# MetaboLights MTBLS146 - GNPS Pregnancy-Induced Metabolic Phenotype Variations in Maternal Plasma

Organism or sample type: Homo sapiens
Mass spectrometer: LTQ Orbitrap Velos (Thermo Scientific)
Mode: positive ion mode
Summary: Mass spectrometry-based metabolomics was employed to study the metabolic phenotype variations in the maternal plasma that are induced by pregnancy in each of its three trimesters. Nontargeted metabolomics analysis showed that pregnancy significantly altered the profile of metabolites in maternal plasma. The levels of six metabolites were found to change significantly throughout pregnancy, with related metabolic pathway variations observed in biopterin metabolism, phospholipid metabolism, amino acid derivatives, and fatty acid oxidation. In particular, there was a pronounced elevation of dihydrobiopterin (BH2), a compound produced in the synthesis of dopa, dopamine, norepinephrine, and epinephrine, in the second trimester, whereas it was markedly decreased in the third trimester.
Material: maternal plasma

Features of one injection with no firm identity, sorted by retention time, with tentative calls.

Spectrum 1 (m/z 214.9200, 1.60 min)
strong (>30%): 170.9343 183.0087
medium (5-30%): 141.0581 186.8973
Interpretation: Reads as inorganic or metal-containing ion. This scan alone may not settle the call. (p = 0.78)

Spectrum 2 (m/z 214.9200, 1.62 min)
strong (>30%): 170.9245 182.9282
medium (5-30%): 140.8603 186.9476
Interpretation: Reads as inorganic or metal-containing ion. (p = 0.80)

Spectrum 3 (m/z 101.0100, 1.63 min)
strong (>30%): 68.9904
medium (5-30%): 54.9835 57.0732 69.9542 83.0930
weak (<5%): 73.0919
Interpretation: Reads as inorganic or metal-containing ion. This scan alone may not settle the call. (p = 0.78)

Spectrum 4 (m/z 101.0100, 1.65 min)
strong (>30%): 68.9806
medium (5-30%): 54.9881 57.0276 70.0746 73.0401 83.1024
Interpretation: Reads as inorganic or metal-containing ion. This scan alone may not settle the call. (p = 0.78)

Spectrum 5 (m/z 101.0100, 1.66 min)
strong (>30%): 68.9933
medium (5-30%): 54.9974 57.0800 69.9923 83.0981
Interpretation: Reads as inorganic or metal-containing ion. This scan alone may not settle the call. (p = 0.78)

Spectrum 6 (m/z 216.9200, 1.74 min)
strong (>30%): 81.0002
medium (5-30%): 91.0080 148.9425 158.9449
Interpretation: Reads as inorganic or metal-containing ion. This scan alone may not settle the call. (p = 0.78)

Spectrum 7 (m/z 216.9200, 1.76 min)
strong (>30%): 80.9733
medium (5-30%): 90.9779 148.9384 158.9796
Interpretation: Reads as inorganic or metal-containing ion. (p = 0.65)

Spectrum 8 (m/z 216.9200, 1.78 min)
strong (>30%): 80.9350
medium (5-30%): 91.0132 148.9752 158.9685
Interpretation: Reads as inorganic or metal-containing ion. This scan alone may not settle the call. (p = 0.78)

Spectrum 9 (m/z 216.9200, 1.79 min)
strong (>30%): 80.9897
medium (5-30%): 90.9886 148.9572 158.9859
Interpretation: Reads as inorganic or metal-containing ion. (p = 0.80)

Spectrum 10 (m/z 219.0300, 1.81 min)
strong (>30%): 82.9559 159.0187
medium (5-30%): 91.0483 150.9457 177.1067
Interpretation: Reads as inorganic or metal-containing ion. This scan alone may not settle the call. (p = 0.78)

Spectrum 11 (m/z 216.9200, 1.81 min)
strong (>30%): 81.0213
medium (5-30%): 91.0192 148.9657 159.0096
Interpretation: Reads as inorganic or metal-containing ion. This scan alone may not settle the call. (p = 0.78)

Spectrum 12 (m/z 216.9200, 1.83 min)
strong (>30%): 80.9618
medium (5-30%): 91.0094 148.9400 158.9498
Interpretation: Reads as inorganic or metal-containing ion. (p = 0.80)

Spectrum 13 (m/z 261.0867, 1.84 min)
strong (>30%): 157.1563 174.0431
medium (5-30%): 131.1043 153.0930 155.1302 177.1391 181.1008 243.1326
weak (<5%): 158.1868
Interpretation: Composition C8H18N2NaO4S+; not identified further. This scan alone may not settle the call. Much of the strong signal is not assigned to this ion.

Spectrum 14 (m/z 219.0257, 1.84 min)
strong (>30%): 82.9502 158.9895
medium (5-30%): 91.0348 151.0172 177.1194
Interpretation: Reads as inorganic or metal-containing ion. This scan alone may not settle the call. (p = 0.77)

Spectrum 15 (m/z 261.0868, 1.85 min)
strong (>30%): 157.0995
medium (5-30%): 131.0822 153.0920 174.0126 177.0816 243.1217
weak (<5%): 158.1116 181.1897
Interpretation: Composition C8H18N2NaO4S+; not identified further. This scan alone may not settle the call.
